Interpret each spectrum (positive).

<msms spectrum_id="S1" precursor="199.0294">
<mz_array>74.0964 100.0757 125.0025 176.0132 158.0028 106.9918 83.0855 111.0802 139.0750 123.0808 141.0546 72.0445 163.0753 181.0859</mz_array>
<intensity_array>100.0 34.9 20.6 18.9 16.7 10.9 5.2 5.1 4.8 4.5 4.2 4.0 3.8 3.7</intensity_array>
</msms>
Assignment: No formula scored well. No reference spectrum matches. Retention time: 412 s.

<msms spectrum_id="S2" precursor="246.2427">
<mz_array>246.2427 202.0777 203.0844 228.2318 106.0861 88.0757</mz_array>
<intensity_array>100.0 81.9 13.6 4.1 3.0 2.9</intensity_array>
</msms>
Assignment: Best ion formula, uncertain: C14H32NO2+. This spectrum alone may not be enough to confirm it. Retention time: 415 s.

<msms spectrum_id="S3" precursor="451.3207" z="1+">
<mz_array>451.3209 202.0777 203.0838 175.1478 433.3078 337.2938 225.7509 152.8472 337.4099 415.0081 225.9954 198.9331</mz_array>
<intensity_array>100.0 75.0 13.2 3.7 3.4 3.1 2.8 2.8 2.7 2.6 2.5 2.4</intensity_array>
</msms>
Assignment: Ranked ion formulas (unconfirmed): C30H43O3+ (36% of fragment height). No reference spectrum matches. Retention time: 416 s.

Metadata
Acquired on: Orbitrap Exploris 480
Run type: blank
Method: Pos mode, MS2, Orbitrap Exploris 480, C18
Study: DOM Interlab Ring Trial LCMS - Lab 26
Repository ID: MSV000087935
